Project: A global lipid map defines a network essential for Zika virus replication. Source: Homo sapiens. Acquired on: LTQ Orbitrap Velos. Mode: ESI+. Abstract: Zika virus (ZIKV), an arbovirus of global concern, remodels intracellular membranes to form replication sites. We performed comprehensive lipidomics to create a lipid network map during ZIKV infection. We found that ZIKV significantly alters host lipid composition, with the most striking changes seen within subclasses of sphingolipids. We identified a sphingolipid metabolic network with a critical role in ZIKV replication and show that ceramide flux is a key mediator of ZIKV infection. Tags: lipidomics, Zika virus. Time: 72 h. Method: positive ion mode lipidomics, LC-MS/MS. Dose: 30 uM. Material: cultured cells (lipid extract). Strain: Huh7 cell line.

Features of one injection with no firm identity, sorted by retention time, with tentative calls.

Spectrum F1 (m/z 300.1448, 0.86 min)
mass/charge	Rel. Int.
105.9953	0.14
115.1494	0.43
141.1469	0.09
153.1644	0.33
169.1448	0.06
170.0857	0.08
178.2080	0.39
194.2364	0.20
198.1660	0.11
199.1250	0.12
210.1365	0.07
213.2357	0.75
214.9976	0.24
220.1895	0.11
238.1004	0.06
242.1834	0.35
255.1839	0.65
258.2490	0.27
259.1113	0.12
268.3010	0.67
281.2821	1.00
Low-mass fragments fit 169.1448 C8H17N4+. Formula: undetermined. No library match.

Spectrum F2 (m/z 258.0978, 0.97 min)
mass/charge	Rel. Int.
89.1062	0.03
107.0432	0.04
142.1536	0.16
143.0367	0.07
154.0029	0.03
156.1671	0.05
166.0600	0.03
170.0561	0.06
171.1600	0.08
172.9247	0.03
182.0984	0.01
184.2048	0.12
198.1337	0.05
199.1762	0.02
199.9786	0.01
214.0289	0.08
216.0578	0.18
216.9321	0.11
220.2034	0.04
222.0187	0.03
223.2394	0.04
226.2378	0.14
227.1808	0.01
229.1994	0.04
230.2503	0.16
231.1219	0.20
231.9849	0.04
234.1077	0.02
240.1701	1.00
Formula: undetermined. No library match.

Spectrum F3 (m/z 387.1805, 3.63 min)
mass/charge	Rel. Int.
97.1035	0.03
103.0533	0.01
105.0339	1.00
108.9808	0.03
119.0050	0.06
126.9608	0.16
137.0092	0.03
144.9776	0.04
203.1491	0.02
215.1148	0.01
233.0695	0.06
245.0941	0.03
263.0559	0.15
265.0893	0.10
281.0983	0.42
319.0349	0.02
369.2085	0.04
Best ion formula, uncertain: C22H27O6+. Likely class: Benzene and substituted derivatives.
Annotated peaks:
  m/z 263.0559 C13H11O6+
  m/z 144.9776 C4HO6+
  m/z 105.0339 C7H5O+
Possible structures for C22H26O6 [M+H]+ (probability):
  39% CC(C)(CCC(C)(C)OOC(=O)c1ccccc1)OOC(=O)c1ccccc1
  61% not listed

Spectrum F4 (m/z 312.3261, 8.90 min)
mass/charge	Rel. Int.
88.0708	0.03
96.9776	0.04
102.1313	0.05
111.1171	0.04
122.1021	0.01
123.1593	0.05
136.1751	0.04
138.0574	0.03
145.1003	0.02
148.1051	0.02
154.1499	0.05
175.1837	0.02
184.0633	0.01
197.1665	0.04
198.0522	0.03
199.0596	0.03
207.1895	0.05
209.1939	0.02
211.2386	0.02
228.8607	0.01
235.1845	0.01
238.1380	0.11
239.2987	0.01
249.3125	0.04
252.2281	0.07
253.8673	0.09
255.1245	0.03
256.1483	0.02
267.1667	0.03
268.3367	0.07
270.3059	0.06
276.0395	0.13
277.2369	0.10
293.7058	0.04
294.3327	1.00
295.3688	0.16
Best ion formula, uncertain: C20H42NO+. Another ion of the same compound would help confirm this. Much of the strong signal is not assigned to this ion.

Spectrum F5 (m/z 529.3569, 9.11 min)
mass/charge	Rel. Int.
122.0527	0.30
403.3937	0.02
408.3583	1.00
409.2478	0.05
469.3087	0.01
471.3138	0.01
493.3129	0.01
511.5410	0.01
C30H49N4O2S+; most likely C30H49N4O2S as [M]+. No structure assigned. Likely class: Diazines. This scan alone may not settle the call.
Annotated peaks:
  m/z 408.3583 C24H46N3O2+
Possible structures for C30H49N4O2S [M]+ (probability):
  11% CCCCCCCCC=CCCCCCCCC(=O)OCCc1sc[n+](Cc2cnc(C)nc2N)c1C (in silico)
  89% not listed

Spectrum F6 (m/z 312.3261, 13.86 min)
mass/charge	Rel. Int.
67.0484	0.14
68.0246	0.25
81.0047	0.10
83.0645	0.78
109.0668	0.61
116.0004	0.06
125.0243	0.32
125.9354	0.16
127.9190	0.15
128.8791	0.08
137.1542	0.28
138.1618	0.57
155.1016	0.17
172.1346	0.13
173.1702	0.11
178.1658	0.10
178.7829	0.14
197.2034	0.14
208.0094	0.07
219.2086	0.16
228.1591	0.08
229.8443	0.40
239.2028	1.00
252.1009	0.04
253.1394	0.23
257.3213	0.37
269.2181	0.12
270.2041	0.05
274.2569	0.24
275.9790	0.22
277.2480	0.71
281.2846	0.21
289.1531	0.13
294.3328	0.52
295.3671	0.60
Best ion formula, uncertain: C20H42NO+. Much of the strong signal is not assigned to this ion.

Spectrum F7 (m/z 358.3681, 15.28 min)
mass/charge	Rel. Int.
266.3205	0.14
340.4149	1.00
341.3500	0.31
Ion formula C22H48NO2+; adduct and structure open.

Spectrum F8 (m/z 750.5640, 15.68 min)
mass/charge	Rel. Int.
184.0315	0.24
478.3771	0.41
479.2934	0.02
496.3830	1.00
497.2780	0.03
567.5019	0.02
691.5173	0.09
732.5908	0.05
Candidate ion formulas, none certain: C40H81NO9P+ (score 0.73, explains 83%). The first would be C40H80NO9P as [M+H]+. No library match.

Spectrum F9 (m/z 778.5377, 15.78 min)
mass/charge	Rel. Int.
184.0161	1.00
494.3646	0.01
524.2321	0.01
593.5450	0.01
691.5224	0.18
A weak lead: PC 36:6, C44H76NO8P, [M+H]+.
Annotated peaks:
  m/z 184.0161 C7H7NO3P+

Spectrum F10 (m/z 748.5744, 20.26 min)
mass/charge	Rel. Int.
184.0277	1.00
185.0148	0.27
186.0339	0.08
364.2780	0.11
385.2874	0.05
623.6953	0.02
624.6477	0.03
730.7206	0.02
Candidate ion formulas, none certain: C41H84NO6P2+ (score 0.12, explains 83%). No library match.

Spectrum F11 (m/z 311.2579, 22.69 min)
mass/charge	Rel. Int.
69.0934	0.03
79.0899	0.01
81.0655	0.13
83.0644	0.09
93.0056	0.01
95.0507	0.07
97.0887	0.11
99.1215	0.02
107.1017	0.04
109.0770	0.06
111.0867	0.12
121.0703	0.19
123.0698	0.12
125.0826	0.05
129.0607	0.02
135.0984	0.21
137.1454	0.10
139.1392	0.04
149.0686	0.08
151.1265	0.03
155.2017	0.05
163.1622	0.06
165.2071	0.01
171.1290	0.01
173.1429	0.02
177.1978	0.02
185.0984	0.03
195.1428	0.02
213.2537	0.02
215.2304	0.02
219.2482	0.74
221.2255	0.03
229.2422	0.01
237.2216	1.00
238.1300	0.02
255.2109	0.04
Best ion formula, uncertain: C19H35O3+. Much of the strong signal is not assigned to this ion.

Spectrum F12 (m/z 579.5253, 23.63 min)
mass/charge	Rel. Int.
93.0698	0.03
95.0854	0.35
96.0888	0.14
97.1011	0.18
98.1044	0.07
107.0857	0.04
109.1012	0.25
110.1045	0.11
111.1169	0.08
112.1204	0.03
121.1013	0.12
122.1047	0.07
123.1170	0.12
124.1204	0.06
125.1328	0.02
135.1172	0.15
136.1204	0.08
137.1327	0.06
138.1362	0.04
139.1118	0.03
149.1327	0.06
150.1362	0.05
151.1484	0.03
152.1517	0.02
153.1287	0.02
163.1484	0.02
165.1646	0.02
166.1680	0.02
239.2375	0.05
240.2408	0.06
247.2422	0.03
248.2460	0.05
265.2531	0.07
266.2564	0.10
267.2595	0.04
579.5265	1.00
Best ion formula, uncertain: C37H69O4+.

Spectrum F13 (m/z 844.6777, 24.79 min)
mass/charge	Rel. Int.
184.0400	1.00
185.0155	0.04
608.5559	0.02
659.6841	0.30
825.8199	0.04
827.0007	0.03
A weak lead: PC 40:1, C48H94NO8P, [M+H]+.
Annotated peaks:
  m/z 184.0400 C11H6NO2+

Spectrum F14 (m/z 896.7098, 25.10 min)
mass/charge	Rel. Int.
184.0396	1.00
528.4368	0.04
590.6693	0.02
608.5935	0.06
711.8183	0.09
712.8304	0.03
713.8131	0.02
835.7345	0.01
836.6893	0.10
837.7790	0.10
A weak lead: PC 44:3, C52H98NO8P, [M+H]+.
Annotated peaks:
  m/z 836.6893 C50H95NO6P+ (C2H4O2 lost)
  m/z 184.0396 C11H6NO2+

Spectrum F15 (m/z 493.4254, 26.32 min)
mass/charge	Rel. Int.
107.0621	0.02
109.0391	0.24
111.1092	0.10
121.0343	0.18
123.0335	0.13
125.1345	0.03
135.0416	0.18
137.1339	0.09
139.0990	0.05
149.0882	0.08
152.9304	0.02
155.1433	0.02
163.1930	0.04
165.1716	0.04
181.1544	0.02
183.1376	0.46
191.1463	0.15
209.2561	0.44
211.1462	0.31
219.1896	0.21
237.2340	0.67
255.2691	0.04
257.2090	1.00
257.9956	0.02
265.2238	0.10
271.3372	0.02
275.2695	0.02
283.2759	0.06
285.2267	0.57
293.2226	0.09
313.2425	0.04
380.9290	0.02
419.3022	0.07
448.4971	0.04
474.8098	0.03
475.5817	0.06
Ion formula C31H57O4+; adduct and structure open. This scan alone may not settle the call. Much of the strong signal is not assigned to this ion.
